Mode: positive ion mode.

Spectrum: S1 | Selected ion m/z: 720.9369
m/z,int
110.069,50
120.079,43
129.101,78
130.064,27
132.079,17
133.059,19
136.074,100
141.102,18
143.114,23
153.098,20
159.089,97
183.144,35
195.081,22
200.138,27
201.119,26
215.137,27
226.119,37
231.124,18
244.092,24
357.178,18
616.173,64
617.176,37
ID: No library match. No confident formula. Small ions: 141.102 C7H13N2O+. Eluted at 7.3 min.

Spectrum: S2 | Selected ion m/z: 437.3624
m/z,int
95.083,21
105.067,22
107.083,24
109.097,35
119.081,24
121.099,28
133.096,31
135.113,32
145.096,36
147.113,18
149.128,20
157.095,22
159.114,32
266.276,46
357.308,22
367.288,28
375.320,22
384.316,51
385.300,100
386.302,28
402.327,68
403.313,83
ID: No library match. No confident formula. Small ions: 145.096 C6H13N2O2+. Eluted at 9.0 min.

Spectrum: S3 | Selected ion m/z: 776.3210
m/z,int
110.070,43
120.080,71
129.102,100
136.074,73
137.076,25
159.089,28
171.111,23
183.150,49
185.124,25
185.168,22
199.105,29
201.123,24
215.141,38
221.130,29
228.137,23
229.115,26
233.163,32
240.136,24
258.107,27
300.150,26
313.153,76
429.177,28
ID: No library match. No confident formula. Small ions: 120.080 C8H10N+. Eluted at 7.5 min.

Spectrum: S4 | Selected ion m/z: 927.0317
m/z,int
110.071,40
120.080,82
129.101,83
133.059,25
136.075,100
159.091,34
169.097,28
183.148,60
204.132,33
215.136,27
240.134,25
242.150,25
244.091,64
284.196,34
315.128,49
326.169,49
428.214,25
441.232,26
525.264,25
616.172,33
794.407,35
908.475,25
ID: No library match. No confident formula. Small ions: 120.080 C8H10N+. Eluted at 7.4 min.

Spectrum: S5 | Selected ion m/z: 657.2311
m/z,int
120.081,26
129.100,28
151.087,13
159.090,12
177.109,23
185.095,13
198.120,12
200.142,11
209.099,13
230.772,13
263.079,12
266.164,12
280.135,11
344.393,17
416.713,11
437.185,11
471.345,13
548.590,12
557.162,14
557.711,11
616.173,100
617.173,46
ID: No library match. No confident formula. Small ions: 120.081 C8H10N+. Eluted at 7.9 min.

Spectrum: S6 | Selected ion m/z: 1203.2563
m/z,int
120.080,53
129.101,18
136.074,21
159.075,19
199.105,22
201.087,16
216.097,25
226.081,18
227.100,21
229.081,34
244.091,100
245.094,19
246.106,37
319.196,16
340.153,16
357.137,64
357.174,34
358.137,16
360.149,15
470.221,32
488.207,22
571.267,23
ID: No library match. No confident formula. Small ions: 120.080 C8H10N+. Eluted at 7.0 min.

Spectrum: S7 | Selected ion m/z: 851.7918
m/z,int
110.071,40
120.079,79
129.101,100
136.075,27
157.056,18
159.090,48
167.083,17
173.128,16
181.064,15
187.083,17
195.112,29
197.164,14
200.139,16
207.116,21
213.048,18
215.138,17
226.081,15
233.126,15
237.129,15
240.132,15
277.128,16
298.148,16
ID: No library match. No confident formula. Eluted at 8.0 min.

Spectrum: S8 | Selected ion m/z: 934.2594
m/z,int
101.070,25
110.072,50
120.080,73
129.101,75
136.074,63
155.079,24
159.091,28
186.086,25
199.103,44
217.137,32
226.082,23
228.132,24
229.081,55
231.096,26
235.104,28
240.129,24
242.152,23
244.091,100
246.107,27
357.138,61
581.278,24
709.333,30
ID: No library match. No confident formula. Small ions: 120.080 C8H10N+, 101.070 C4H9N2O+. Eluted at 7.0 min.

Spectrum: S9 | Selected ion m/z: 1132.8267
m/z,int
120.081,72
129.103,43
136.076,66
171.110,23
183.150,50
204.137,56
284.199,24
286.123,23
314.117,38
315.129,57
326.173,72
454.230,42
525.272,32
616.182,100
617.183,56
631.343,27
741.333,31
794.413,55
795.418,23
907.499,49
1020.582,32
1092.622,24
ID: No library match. No confident formula. Small ions: 136.076 C8H10NO+, 120.081 C8H10N+. Eluted at 7.3 min.

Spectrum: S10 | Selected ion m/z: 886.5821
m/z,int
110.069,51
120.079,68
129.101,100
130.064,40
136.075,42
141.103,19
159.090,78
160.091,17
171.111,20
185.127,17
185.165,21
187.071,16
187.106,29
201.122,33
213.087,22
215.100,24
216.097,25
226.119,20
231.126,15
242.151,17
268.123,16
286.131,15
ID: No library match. No confident formula. Small ions: 141.103 C7H13N2O+, 130.064 C9H8N+. Eluted at 7.1 min.

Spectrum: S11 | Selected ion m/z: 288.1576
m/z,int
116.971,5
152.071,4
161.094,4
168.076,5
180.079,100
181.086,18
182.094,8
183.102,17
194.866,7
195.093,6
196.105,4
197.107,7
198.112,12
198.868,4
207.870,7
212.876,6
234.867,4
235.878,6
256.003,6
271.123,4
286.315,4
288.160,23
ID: Tentative composition C17H22NO3+. Eluted at 9.2 min.

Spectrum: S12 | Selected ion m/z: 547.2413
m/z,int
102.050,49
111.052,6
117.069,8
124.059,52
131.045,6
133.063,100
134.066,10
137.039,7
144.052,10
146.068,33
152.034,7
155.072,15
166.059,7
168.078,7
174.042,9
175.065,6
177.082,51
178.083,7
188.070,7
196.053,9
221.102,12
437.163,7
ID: Tentative composition C24H45KO9P+. Another ion of the same compound would help confirm this. Eluted at 6.5 min.
Peak formulas, by exact mass: 117.069 C9H9+ | 133.063 C9H9O+ | 221.102 C9H17O6+

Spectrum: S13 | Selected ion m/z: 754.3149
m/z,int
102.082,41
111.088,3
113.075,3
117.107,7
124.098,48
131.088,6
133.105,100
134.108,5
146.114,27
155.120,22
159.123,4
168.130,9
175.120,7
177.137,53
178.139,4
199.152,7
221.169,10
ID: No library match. No confident formula. Eluted at 6.2 min.

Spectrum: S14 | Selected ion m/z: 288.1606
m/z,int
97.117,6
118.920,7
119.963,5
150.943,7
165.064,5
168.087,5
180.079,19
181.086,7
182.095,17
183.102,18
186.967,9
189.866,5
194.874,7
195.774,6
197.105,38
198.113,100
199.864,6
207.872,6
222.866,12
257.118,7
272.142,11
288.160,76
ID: Tentative composition C17H22NO3+. A better scan would help confirm this. Eluted at 9.8 min.

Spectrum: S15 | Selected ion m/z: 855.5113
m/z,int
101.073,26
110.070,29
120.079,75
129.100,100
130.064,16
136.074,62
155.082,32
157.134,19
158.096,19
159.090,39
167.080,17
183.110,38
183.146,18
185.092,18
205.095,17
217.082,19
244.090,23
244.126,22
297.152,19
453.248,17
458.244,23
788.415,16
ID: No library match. No confident formula. Small ions: 158.096 C11H12N+, 157.134 C8H17N2O+. Eluted at 7.6 min.

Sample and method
Species: Homo sapiens
Acquired on: maXis
Study design: Human gastrointestinal mucosal biopsies and stool were profiled by untargeted LC-MS metabolomics. Aqueous and organic extraction fractions were measured separately.
Sample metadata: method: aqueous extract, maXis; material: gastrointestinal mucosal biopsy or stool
Dataset: Human dataset
Repository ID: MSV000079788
